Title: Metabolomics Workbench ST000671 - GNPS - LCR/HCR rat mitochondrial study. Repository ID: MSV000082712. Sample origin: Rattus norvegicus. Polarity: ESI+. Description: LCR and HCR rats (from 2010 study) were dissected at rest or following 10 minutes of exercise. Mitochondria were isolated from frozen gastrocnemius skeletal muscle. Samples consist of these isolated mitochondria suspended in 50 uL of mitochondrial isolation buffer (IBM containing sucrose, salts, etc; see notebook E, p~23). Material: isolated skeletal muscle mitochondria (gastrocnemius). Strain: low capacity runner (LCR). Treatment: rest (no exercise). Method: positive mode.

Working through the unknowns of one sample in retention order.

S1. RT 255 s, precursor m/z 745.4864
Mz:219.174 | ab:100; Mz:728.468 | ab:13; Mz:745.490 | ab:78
[M+NH4]+ of C44H61N3O6; best candidate, uncertain: CC(C)(C)c1cc(Cn2c(=O)n(Cc3cc(C(C)(C)C)c(O)c(C(C)(C)C)c3)c(=O)n(Cc3cc(C(C)(C)C)c(O)c(C(C)(C)C)c3)c2=O)ccc1O. Likely class: Benzene and substituted derivatives.
Peaks:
  745.490 = precursor
  728.468 = C44H62N3O6+ loss of NH3
  219.174 = C15H23O+
Possible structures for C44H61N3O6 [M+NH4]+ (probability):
  CC(C)(C)c1cc(Cn2c(=O)n(Cc3cc(C(C)(C)C)c(O)c(C(C)(C)C)c3)c(=O)n(Cc3cc(C(C)(C)C)c(O)c(C(C)(C)C)c3)c2=O)ccc1O (0.67)
  something else (0.33)

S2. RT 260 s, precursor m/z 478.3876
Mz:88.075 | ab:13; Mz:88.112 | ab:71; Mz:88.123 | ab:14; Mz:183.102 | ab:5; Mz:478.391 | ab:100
Best ion formula, uncertain: C29H52NO4+. Likely class: Steroids and steroid derivatives.
Peaks:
  478.391 = precursor
  183.102 = C10H15O3+
  88.112 = C5H14N+
  88.075 = C4H10NO+

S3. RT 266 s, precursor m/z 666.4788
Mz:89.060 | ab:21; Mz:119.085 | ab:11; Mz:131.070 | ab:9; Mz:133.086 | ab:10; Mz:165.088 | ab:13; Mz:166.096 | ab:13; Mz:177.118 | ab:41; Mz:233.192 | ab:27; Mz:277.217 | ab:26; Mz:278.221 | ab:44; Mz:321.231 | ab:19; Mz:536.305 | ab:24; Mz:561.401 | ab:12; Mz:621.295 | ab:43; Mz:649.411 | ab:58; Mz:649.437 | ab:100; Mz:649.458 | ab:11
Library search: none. No formula scored well. Low-mass fragments fit 133.086 C6H13O3+, 119.085 C9H11+, 89.060 C4H9O2+. Commonly read as 89.060 (polyethylene glycol unit), though other structures fit.

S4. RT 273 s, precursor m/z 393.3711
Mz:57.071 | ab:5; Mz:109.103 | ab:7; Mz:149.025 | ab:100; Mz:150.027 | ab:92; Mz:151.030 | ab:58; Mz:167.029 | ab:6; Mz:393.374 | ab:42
Best ion formula, uncertain: C26H49O2+. This ion alone may not settle the call. Much of the strong signal is not assigned to this ion.

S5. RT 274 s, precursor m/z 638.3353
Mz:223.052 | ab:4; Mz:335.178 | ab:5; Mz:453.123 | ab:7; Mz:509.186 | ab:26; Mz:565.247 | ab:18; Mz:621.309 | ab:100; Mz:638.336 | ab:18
Best ion formula, uncertain: C33H54NO7P2+.
Peaks:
  638.336 = precursor
  621.309 = C33H51O7P2+ loss of NH3
  565.247 = C29H43O7P2+ loss of C4H11N
  509.186 = C25H35O7P2+ loss of C8H19N
  453.123 = C21H27O7P2+ loss of C12H27N
  335.178 = C19H28O3P+
  223.052 = C11H12O3P+
Possible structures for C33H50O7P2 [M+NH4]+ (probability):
  CC(C)(C)c1ccc(OP2OCC3(CO2)COP(=O)(Oc2ccc(C(C)(C)C)cc2C(C)(C)C)OC3)c(C(C)(C)C)c1 (0.39)
  something else (0.61)

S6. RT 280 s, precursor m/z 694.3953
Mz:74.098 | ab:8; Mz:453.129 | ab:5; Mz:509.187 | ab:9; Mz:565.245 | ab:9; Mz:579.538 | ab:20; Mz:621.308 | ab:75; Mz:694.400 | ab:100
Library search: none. Formula candidates: C37H60NO9S+, score 0.40.

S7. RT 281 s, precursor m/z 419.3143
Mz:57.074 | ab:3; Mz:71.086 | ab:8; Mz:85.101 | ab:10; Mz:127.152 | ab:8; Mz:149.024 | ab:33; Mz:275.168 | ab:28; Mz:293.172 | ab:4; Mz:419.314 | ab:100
Tentatively Diisononyl phthalate, CC(C)CCCCCCOC(=O)c1ccccc1C(=O)OCCCCCCC(C)C or a related isomer (C26H42O4, [M+H]+). A better scan would help confirm this.
Peaks:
  419.314 = precursor
  149.024 = C8H5O3+
  85.101 = C6H13+
  71.086 = C5H11+
Possible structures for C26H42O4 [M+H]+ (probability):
  Diisononyl phthalate, CC(C)CCCCCCOC(=O)c1ccccc1C(=O)OCCCCCCC(C)C (0.38)
  Bis(3,5,5-trimethylhexyl) phthalate, CC(CCOC(=O)c1ccccc1C(=O)OCCC(C)CC(C)(C)C)CC(C)(C)C (0.09)
  Dinonyl phthalate, CCCCCCCCCOC(=O)c1ccccc1C(=O)OCCCCCCCCC (0.06)
  bis(2,3-dimethylheptan-2-yl) benzene-1,2-dicarboxylate, CCCCC(C)C(C)(C)OC(=O)c1ccccc1C(=O)OC(C)(C)C(C)CCCC (0.04)
  Di(2,6-dimethyl-4-heptyl) phthalate, CC(C)CC(CC(C)C)OC(=O)c1ccccc1C(=O)OC(CC(C)C)CC(C)C (0.04)
  something else (0.39)

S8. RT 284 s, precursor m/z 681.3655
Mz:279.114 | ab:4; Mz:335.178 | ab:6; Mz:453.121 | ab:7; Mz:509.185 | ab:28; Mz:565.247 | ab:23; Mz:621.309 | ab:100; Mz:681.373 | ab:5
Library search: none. Formula candidates: C30H58NaO15+, score 0.19.

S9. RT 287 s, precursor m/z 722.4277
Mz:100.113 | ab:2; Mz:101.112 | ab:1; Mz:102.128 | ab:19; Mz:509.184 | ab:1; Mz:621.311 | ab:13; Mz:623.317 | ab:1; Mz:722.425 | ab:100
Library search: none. No formula scored well. Low-mass fragments fit 102.128 C6H16N+, 100.113 C6H14N+.

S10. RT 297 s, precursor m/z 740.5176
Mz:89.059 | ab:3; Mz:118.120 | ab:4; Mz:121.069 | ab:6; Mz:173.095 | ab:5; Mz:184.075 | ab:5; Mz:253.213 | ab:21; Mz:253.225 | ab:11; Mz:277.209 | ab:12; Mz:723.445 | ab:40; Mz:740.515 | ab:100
Best ion formula, uncertain: C41H75NO8P+. A better scan would help confirm this.

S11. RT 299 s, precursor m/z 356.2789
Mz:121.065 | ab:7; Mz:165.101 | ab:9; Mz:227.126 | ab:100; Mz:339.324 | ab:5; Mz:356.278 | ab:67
Best ion formula, uncertain: C20H38NO4+.

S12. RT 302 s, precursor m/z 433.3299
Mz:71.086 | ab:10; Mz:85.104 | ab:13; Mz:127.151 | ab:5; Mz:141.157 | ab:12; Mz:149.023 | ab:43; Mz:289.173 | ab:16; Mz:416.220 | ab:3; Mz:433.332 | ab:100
The ion is C27H45O4+. A better scan would help confirm this.
Peaks:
  433.332 = precursor
  149.023 = C8H5O3+
  71.086 = C5H11+

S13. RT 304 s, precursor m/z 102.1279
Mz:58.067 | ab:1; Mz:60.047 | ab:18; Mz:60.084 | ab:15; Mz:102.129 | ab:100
Best ion formula, uncertain: C6H16N+.

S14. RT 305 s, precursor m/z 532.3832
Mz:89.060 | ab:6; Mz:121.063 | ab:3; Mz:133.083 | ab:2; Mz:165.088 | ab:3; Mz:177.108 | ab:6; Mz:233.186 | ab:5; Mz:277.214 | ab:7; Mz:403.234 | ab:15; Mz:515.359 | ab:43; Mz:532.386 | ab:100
Best ion formula, uncertain: C28H54NO8+. This spectrum alone may not be enough to confirm it.
Peaks:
  532.386 = precursor
  515.359 = C28H51O8+ loss of NH3
  403.234 = C20H35O8+ loss of C8H19N
Possible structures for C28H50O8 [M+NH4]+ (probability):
  CC(C)(C)CC(C)(C)c1ccc(OCCOCCOCCOCCOCCOCCOCCO)cc1 (0.35)
  something else (0.65)

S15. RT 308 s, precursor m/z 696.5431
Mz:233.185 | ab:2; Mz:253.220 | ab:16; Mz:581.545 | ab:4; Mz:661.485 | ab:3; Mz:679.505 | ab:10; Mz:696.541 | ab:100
Best ion formula, uncertain: C37H77NO8P+. The selected precursor is its M+2 isotope peak.

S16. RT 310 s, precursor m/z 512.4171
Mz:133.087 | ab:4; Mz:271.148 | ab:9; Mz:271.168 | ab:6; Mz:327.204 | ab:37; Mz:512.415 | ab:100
Best ion formula, uncertain: C26H58NO8+. A better scan would help confirm this.
